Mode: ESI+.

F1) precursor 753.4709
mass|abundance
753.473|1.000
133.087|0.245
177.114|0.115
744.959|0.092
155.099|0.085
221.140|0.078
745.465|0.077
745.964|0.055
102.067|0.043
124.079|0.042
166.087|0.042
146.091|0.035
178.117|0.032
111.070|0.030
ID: Low-mass fragments fit 146.091 C5H12N3O2+, 133.087 C6H13O3+. No confident formula. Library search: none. Elutes at 296 s.

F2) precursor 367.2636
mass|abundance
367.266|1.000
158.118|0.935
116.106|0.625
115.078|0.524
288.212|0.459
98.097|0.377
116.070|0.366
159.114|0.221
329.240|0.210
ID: Low-mass fragments fit 116.070 C5H10NO2+, 98.097 C6H12N+. No confident formula. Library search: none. Elutes at 276 s.

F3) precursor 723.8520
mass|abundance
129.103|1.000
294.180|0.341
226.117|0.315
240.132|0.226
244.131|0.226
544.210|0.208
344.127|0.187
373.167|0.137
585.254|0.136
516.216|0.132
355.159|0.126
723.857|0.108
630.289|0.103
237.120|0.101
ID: Low-mass fragments fit 129.103 C6H13N2O+. No confident formula. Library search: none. Elutes at 250 s.

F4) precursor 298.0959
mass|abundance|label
136.062|1.000|C5H6N5+
298.097|0.220|C11H16N5O3S+ (precursor)
120.080|0.159|C8H10N+
169.100|0.118|
130.083|0.071|
103.054|0.069|C8H7+
137.062|0.062|
229.158|0.058|
ID: Likely 5'-methylthioadenosine, CSCC1OC(n2cnc3c(N)ncnc32)C(O)C1O or a close isomer (C11H15N5O3S, [M+H]+). Elutes at 170 s.
Ranked candidates for C11H15N5O3S [M+H]+: 5'-methylthioadenosine, CSCC1OC(n2cnc3c(N)ncnc32)C(O)C1O: 0.37; other: 0.63

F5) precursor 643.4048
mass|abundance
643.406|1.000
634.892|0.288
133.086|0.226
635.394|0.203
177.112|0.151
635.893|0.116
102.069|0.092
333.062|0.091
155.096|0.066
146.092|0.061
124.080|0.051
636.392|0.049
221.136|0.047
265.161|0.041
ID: Low-mass fragments fit 146.092 C5H12N3O2+. No confident formula. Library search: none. Elutes at 286 s.

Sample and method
Source: Homo sapiens
MS platform: maXis
This injection: material: lung tissue; extract: ethyl acetate:methanol:water 2:2:1; clinical group: cystic fibrosis
Project: Cystic Fibrosis Human lung tissue
